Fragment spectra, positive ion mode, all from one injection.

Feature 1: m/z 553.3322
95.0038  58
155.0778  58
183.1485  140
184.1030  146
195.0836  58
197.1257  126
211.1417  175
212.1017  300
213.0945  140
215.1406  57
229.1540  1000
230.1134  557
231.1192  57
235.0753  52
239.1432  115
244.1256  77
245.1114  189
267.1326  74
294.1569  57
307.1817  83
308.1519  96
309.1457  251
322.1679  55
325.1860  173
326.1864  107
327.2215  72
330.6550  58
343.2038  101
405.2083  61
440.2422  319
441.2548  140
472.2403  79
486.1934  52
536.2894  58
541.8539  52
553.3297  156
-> C26H45N6O7+; most likely C26H44N6O7 as [M+H]+. No structure assigned. A better scan would help confirm this. Retention time: 2.4 min.
Ranked candidates for C26H44N6O7 [M+H]+: CC(C)CC(N)C(=O)N1CCCC1C(=O)NC(C(=O)N1CCCC1C(=O)NC(CCC(N)=O)C(=O)O)C(C)C 30%; CCC(C)C(N)C(=O)N1CCCC1C(=O)NC(C(=O)N1CCCC1C(=O)NC(CCC(N)=O)C(=O)O)C(C)C (in silico) 7%; other 63%

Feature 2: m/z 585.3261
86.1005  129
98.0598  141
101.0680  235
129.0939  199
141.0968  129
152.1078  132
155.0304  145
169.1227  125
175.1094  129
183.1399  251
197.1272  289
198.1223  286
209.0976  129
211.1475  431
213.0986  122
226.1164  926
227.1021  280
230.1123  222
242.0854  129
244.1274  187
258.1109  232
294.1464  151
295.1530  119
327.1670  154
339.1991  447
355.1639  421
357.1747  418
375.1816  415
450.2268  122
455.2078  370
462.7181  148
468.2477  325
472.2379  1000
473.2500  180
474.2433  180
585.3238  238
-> Ion formula probably C26H45N6O9+. Retention time: 2.3 min.
Ranked candidates for C26H44N6O9 [M+H]+: CC(C)CC(N)C(=O)N1CCCC1C(=O)NC(CCC(N)=O)C(=O)NC(CCC(=O)O)C(=O)NC(C(=O)O)C(C)C (in silico) 5%; CC(C)CC(NC(=O)C(CCC(N)=O)NC(=O)C1CCCN1C(=O)C(N)C(C)C)C(=O)NC(CCC(=O)O)C(=O)O 3%; CC(C)CC(NC(=O)C(NC(=O)C1CCCN1C(=O)C(CCC(=O)O)NC(=O)C(N)CCC(N)=O)C(C)C)C(=O)O 3%; other 89%

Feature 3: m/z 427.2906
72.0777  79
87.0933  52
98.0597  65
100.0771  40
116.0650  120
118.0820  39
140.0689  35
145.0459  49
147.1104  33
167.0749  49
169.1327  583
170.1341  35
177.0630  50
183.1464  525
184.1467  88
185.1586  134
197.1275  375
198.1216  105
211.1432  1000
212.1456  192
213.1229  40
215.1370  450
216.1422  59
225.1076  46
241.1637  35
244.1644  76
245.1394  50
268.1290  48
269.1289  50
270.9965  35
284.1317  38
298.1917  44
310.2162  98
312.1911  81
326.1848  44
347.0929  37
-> C21H39N4O5+; most likely C21H38N4O5 as [M+H]+. No structure assigned. Retention time: 2.4 min.
Ranked candidates for C21H38N4O5 [M+H]+: CC(C)CC(NC(=O)C(N)C(C)C)C(=O)N1CCCC1C(=O)NC(C(=O)O)C(C)C 23%; CCC(C)C(NC(=O)C(N)C(C)C)C(=O)N1CCCC1C(=O)NC(C(=O)O)C(C)C (in silico) 9%; other 68%

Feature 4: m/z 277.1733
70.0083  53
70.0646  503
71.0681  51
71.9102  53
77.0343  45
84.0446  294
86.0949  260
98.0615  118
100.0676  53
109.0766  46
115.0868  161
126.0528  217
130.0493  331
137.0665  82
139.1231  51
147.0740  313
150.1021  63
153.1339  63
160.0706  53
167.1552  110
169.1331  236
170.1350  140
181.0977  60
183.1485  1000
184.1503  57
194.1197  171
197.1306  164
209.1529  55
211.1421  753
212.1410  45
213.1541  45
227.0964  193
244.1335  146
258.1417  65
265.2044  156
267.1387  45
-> Fragments with one fitting formula: 167.1552 C10H19N2+, 139.1231 C8H15N2+, 115.0868 C5H11N2O+, 98.0615 C5H8NO+, 86.0949 C5H12N+, 84.0446 C4H6NO+, 70.0646 C4H8N+. Retention time: 2.2 min.

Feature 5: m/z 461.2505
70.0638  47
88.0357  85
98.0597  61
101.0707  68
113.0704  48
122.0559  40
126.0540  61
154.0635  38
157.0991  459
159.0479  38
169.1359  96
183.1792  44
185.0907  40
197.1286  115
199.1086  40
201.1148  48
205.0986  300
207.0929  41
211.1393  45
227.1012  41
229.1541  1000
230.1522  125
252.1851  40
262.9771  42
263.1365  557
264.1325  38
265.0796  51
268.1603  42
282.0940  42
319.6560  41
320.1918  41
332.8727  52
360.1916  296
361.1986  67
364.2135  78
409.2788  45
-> Tentative formulas, best first: C21H37N2O9+ (score 0.11, explains 86%). Fragments with one fitting formula: 101.0707 C4H9N2O+. Retention time: 2.4 min.

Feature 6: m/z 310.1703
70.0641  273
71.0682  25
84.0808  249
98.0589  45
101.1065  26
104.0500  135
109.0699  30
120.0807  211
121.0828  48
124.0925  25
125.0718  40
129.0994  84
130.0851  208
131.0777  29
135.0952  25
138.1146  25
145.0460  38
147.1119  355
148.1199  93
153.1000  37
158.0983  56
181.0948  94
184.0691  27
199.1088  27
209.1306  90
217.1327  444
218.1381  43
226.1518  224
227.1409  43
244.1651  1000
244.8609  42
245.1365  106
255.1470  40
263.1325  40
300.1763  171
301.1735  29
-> Fragments with one fitting formula: 84.0808 C5H10N+, 70.0641 C4H8N+. Retention time: 2.3 min.

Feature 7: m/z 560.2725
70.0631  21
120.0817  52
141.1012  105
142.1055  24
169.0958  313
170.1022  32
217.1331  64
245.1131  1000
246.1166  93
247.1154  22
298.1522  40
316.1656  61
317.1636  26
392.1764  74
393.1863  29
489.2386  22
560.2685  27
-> Likely CC(N)C(=O)N1CCCC1C(=O)NC(Cc1ccccc1)C(=O)N1CCCC1C(=O)NC(CCC(=O)O)C(=O)O or a close isomer (C27H37N5O8, [M+H]+). Likely class: Polypeptides. Retention time: 2.3 min.
Ranked candidates for C27H37N5O8 [M+H]+: CC(N)C(=O)N1CCCC1C(=O)NC(Cc1ccccc1)C(=O)N1CCCC1C(=O)NC(CCC(=O)O)C(=O)O 77%; other 23%

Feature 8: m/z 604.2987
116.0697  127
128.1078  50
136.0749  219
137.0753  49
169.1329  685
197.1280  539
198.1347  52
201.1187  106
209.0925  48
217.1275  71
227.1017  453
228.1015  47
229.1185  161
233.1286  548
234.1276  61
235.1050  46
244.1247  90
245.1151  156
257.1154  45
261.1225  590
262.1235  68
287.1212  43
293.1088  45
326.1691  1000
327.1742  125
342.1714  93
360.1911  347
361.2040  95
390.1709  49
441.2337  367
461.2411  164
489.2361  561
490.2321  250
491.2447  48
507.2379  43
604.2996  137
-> Likely beta-casochemotide-1, CC(C)C(NC(=O)C1CCCN1C(=O)C(N)Cc1ccc(O)cc1)C(=O)NC(CCC(=O)O)C(=O)N1CCCC1C(=O)O or a close isomer (C29H41N5O9, [M+H]+). Likely class: Polypeptides. Retention time: 2.3 min.
Ranked candidates for C29H41N5O9 [M+H]+: beta-casochemotide-1, CC(C)C(NC(=O)C1CCCN1C(=O)C(N)Cc1ccc(O)cc1)C(=O)NC(CCC(=O)O)C(=O)N1CCCC1C(=O)O 73%; other 27%

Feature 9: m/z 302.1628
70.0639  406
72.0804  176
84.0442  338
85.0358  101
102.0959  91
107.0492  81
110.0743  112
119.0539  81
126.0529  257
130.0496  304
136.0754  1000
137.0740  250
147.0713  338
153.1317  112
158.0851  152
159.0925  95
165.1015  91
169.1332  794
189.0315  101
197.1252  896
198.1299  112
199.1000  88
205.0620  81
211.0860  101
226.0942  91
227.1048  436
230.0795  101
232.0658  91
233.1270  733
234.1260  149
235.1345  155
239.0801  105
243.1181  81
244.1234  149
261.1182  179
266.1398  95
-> Fragments with one fitting formula: 72.0804 C4H10N+, 70.0639 C4H8N+. Retention time: 2.1 min.

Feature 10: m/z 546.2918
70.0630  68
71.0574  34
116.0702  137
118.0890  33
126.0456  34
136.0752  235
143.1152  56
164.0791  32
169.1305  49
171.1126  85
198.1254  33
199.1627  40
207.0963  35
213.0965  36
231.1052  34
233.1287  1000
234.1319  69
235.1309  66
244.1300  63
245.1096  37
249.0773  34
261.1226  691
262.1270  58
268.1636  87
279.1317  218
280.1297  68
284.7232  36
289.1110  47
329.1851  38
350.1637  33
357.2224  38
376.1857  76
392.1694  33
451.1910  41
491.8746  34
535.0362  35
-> [M+H]+ of C27H39N5O7; a weak lead is CC(N)C(=O)NC(C(=O)N1CCCC1C(=O)NC(Cc1ccc(O)cc1)C(=O)N1CCCC1C(=O)O)C(C)C or something close to it. Likely class: Polypeptides. Retention time: 2.4 min.
Ranked candidates for C27H39N5O7 [M+H]+: CC(N)C(=O)NC(C(=O)N1CCCC1C(=O)NC(Cc1ccc(O)cc1)C(=O)N1CCCC1C(=O)O)C(C)C 60%; other 40%

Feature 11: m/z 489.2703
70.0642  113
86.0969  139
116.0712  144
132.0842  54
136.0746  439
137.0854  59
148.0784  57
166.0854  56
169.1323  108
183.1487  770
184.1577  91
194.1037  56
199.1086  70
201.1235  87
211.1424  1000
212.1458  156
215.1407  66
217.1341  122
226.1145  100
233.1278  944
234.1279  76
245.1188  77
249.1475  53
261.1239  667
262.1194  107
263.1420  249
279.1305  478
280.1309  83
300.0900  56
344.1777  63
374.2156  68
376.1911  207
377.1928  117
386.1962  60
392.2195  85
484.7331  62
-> [M+H]+ of C25H36N4O6; a weak lead is CC(C)CC(N)C(=O)N1CCCC1C(=O)NC(Cc1ccc(O)cc1)C(=O)N1CCCC1C(=O)O or something close to it. Retention time: 2.4 min.
Ranked candidates for C25H36N4O6 [M+H]+: CC(C)CC(N)C(=O)N1CCCC1C(=O)NC(Cc1ccc(O)cc1)C(=O)N1CCCC1C(=O)O 34%; CCC(C)C(N)C(=O)N1CCCC1C(=O)NC(Cc1ccc(O)cc1)C(=O)N1CCCC1C(=O)O (in silico) 6%; other 60%

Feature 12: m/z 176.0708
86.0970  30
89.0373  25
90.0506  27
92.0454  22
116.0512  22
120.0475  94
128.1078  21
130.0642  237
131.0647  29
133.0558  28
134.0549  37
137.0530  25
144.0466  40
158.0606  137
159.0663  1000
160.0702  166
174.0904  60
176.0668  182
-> C10H10NO2+; most likely C10H9NO2 as [M+H]+. No structure assigned. A better scan would help confirm this. Retention time: 2.3 min.
Ranked candidates for C10H9NO2 [M+H]+: Cc1cc(O)c2ccccc2[n+]1[O-] (in silico) 16%; other 84%

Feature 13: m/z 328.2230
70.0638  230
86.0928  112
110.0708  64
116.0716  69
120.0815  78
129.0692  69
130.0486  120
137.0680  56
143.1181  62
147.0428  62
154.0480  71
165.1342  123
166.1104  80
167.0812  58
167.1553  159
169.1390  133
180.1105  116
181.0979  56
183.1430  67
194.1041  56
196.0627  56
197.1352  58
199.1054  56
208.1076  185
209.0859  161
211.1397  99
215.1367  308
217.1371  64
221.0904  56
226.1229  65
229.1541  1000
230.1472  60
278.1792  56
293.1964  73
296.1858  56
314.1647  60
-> Ion formula probably C16H30N3O4+. Retention time: 2.2 min.
Ranked candidates for C16H29N3O4 [M+H]+: CCC(C)C(NC(=O)C1CCCN1C(=O)C(N)C(C)C)C(=O)O 19%; Diprotin B, CC(C)CC(NC(=O)C1CCCN1C(=O)C(N)C(C)C)C(=O)O 16%; Ile-Pro-Val, CCC(C)C(N)C(=O)N1CCCC1C(=O)NC(C(=O)O)C(C)C 7%; other 58%

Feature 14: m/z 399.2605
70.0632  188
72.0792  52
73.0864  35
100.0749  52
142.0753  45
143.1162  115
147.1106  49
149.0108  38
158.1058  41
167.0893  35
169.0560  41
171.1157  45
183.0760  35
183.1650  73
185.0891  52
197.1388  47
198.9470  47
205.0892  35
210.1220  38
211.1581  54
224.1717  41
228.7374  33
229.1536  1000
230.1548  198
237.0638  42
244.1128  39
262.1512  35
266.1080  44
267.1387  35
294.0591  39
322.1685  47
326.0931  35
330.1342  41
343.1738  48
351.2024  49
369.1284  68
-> C19H35N4O5+; most likely C19H34N4O5 as [M+H]+. No structure assigned. Retention time: 2.3 min.
Ranked candidates for C19H34N4O5 [M+H]+: CCC(C)C(NC(=O)C1CCCN1C(=O)C(NC(=O)C(C)N)C(C)C)C(=O)O 19%; other 81%

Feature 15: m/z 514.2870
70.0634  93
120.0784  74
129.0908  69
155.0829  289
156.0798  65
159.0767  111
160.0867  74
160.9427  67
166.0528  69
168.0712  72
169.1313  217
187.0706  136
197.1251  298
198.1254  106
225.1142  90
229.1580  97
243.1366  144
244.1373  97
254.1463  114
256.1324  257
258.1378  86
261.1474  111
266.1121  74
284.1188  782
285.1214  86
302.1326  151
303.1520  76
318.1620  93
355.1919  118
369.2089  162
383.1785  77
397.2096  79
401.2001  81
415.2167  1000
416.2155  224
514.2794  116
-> C23H40N5O8+; most likely C23H39N5O8 as [M+H]+. No structure assigned. A better scan would help confirm this. Retention time: 2.2 min.

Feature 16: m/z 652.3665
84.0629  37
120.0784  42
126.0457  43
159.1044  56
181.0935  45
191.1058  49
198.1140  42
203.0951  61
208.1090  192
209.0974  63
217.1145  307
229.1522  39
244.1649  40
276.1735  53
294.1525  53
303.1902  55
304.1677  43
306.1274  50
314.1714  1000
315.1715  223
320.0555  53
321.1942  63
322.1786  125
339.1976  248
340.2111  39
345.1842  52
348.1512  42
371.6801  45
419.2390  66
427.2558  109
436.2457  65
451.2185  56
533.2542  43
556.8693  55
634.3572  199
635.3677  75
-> C30H50N7O9+; most likely C30H49N7O9 as [M+H]+. No structure assigned. Likely class: Polypeptides. Retention time: 2.2 min.
Ranked candidates for C30H49N7O9 [M+H]+: CC(C)CC(NC(=O)C1CCCN1C(=O)C(N)CCC(N)=O)C(=O)N1CCCC1C(=O)N1CCCC1C(=O)NC(C(=O)O)C(C)O (in silico) 8%; CCC(C)C(NC(=O)C1CCCN1C(=O)C(N)CCC(N)=O)C(=O)N1CCCC1C(=O)N1CCCC1C(=O)NC(C(=O)O)C(C)O (in silico) 3%; other 89%

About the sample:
Organism or sample type: Pseudomonas aeruginosa
Mass spectrometer: microTOF LC
Extract: ethyl acetate/methanol
Genotype: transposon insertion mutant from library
Strain: PA14
Project: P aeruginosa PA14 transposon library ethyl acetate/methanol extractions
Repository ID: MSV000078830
